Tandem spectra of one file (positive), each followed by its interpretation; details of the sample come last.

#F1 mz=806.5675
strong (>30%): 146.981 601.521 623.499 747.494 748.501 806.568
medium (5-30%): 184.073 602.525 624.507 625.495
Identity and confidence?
Tentative composition C44H82NNaO8P+. Class: Glycerophospholipids. (p = 0.74). Retention time: 8.3 min.
Annotated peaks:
- m/z 146.981 C2H5NaO4P+
- m/z 747.494 C41H73NaO8P+
- m/z 806.568 precursor

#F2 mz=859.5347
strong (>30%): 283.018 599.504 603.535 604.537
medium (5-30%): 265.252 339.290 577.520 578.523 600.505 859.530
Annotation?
Tentative composition C43H81NaO13P+. (p = 0.54). Retention time: 8.6 min.
Annotated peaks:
- m/z 265.252 C18H33O+
- m/z 283.018 C6H13NaO9P+
- m/z 339.290 C21H39O3+
- m/z 577.520 C37H69O4+
- m/z 599.504 C39H67O4+
- m/z 859.530 precursor

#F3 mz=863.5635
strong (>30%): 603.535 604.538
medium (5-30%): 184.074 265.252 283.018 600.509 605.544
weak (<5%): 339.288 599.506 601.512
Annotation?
Ion C45H84O13P+, likely [M+H]+ of C45H83O13P; structure open. (p = 0.81). Retention time: 8.6 min.
Annotated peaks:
- m/z 265.252 C18H33O+
- m/z 283.018 C8H12O9P+
- m/z 339.288 C21H39O3+
- m/z 599.506 C39H67O4+
- m/z 603.535 C39H71O4+

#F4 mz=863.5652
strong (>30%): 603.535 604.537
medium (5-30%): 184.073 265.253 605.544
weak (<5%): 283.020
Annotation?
Ion C45H84O13P+, likely [M+H]+ of C45H83O13P; structure open. (p = 0.81). Retention time: 9.1 min.
Annotated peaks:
- m/z 265.253 C18H33O+
- m/z 283.020 C8H12O9P+
- m/z 603.535 C39H71O4+

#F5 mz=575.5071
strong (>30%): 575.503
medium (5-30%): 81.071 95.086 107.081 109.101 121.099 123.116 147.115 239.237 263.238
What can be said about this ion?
Tentative composition C37H67O4+. (p = 0.56). Retention time: 9.3 min.
Annotated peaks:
- m/z 95.086 C7H11+
- m/z 109.101 C8H13+
- m/z 121.099 C9H13+
- m/z 123.116 C9H15+
- m/z 239.237 C16H31O+
- m/z 575.503 precursor

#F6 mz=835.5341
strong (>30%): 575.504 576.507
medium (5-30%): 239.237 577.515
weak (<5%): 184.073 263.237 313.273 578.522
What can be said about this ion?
Tentatively the lipid PI 34:2 (C43H79O13P, [M+H]+). (p = 0.64). Retention time: 9.5 min.
Annotated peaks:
- m/z 239.237 C16H31O+
- m/z 263.237 C18H31O+
- m/z 313.273 C19H37O3+
- m/z 575.504 C37H67O4+
- m/z 577.515 C37H69O4+

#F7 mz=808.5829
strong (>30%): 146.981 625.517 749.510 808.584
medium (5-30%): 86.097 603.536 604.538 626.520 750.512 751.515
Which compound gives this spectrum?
Ion C44H84NNaO8P+, likely [M+Na]+ of C44H84NO8P; structure open. Class: Glycerophospholipids. (p = 0.71). Retention time: 10.3 min.
Annotated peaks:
- m/z 86.097 C5H12N+
- m/z 146.981 C2H5NaO4P+
- m/z 749.510 C41H75NaO8P+
- m/z 808.584 precursor

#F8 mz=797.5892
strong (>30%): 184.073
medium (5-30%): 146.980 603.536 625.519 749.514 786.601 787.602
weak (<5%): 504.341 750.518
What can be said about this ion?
Tentative composition C45H83NO8P+. Retention time: 10.4 min.

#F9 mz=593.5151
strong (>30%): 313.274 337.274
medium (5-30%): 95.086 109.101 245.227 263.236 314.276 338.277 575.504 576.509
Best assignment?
Tentative composition C37H69O5+. Retention time: 10.6 min.
Annotated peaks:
- m/z 95.086 C7H11+
- m/z 109.101 C8H13+
- m/z 245.227 C18H29+
- m/z 263.236 C18H31O+
- m/z 313.274 C19H37O3+
- m/z 337.274 C21H37O3+
- m/z 575.504 C37H67O4+

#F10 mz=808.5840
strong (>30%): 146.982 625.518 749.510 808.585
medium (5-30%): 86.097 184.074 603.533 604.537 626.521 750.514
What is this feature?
Ion C44H84NNaO8P+, likely [M+Na]+ of C44H84NO8P; structure open. Class: Glycerophospholipids. (p = 0.71). Retention time: 10.8 min.
Annotated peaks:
- m/z 86.097 C5H12N+
- m/z 146.982 C2H5NaO4P+
- m/z 749.510 C41H75NaO8P+
- m/z 808.585 precursor

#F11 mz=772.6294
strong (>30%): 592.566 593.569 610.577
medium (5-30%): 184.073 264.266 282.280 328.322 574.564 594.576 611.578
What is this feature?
Ion C44H86NO9+, likely [M+H]+ of C44H85NO9; structure open. Class: Sphingolipids. (p = 0.97). Retention time: 11.2 min.
Annotated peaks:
- m/z 264.266 C18H34N+
- m/z 282.280 C18H36NO+
- m/z 328.322 C20H42NO2+
- m/z 592.566 C38H74NO3+
- m/z 594.576 C38H76NO3+
- m/z 610.577 C38H76NO4+

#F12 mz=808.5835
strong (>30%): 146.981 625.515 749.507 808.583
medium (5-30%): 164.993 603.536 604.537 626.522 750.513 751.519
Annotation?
Ion C44H84NNaO8P+, likely [M+Na]+ of C44H84NO8P; structure open. Class: Glycerophospholipids. (p = 0.71). Retention time: 11.3 min.
Annotated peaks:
- m/z 146.981 C2H5NaO4P+
- m/z 164.993 C2H7NaO5P+
- m/z 749.507 C41H75NaO8P+
- m/z 808.583 precursor

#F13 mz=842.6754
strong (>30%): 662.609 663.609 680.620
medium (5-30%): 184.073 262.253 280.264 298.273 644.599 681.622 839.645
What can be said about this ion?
Tentatively the lipid HexCer 42:2;O4 (C48H91NO10, [M+H]+). (p = 0.62). Retention time: 11.3 min.
Annotated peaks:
- m/z 262.253 C18H32N+
- m/z 280.264 C18H34NO+
- m/z 298.273 C18H36NO2+
- m/z 644.599 C42H78NO3+
- m/z 662.609 C42H80NO4+
- m/z 663.609 C46H79O2+
- m/z 680.620 C42H82NO5+

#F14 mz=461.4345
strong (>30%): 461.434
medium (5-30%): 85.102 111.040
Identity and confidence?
Tentative composition C31H57O2+. A better scan would help confirm this. Retention time: 11.7 min.

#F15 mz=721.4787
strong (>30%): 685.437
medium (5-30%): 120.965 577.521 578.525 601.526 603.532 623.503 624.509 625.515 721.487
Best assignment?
Tentative composition C39H71NaO8P+. A better scan would help confirm this. Much of the strong signal is not assigned to this ion. Retention time: 11.7 min.

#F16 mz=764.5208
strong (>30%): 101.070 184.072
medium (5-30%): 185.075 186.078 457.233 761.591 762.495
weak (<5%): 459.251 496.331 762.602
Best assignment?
Ion formula C43H75NO8P+; adduct and structure open. Much of the strong signal is not assigned to this ion. Retention time: 11.8 min.

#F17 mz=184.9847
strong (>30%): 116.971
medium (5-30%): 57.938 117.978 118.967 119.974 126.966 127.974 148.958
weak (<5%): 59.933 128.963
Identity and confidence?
Likely inorganic or metal-containing ion. (p = 0.80). Retention time: 11.8 min.

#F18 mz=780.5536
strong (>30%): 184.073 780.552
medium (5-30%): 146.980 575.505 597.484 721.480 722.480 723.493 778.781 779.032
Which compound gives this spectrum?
Tentative composition C42H80NNaO8P+. Class: Glycerophospholipids. (p = 0.62). Retention time: 11.9 min.
Annotated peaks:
- m/z 146.980 C2H5NaO4P+
- m/z 721.480 C39H71NaO8P+
- m/z 723.493 C39H73NaO8P+
- m/z 780.552 precursor

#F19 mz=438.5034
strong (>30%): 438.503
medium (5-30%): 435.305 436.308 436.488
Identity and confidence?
Tentative composition C30H64N+. Retention time: 12.0 min.

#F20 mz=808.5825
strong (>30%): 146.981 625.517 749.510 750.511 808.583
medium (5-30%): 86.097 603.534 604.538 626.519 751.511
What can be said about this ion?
Ion C44H84NNaO8P+, likely [M+Na]+ of C44H84NO8P; structure open. Class: Glycerophospholipids. (p = 0.70). Retention time: 12.4 min.
Annotated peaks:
- m/z 86.097 C5H12N+
- m/z 146.981 C2H5NaO4P+
- m/z 749.510 C41H75NaO8P+
- m/z 808.583 precursor

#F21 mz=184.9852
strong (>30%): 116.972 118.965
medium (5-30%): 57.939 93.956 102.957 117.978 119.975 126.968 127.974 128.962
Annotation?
Likely inorganic or metal-containing ion. (p = 0.80). Retention time: 12.4 min.

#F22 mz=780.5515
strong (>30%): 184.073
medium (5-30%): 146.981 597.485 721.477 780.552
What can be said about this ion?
Tentative composition C42H80NNaO8P+. Class: Glycerophospholipids. (p = 0.62). Retention time: 13.1 min.
Annotated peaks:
- m/z 146.981 C2H5NaO4P+
- m/z 721.477 C39H71NaO8P+
- m/z 780.552 precursor

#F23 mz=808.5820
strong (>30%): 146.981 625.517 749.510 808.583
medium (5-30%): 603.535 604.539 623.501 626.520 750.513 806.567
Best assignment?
Ion C44H84NNaO8P+, likely [M+Na]+ of C44H84NO8P; structure open. (p = 0.70). Retention time: 13.2 min.
Annotated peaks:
- m/z 146.981 C2H5NaO4P+
- m/z 749.510 C41H75NaO8P+
- m/z 808.583 precursor

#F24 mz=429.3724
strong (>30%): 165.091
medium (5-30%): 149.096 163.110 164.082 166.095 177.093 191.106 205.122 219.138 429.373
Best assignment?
Ion C29H49O2+, likely [M+H]+ of C29H48O2; structure open. Class: Prenol lipids. (p = 0.73). Retention time: 13.2 min.
Possible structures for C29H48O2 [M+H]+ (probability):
- 0.30 C=C(C)CCCC(C)CCCC(C)CCCC1(C)CCc2c(C)c(O)c(C)c(C)c2O1
- 0.03 C=C(C)C(CCC(C)CCCC(C)C)CCC1(C)CCc2c(C)c(O)c(C)c(C)c2O1
- 0.67 something else
Annotated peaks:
- m/z 149.096 C10H13O+
- m/z 163.110 C11H15O+
- m/z 165.091 C10H13O2+
- m/z 191.106 C12H15O2+
- m/z 205.122 C13H17O2+
- m/z 219.138 C14H19O2+
- m/z 429.373 precursor

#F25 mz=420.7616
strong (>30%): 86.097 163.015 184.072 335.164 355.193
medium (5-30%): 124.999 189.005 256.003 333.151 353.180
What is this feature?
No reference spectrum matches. Formula: undetermined. Small ions: 86.097 C5H12N+. Retention time: 13.2 min.

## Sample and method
Source given for the study: food metagenome
MS platform: maXis
Method: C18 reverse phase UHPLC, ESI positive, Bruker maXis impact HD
Extract: ethanol-water (19:1)
Food category: food_source_plant
Setting: solid material, frozen
Material: Grain_mixture_only_brewing
Data set: GFOP - Food - Beverage - Data set 1
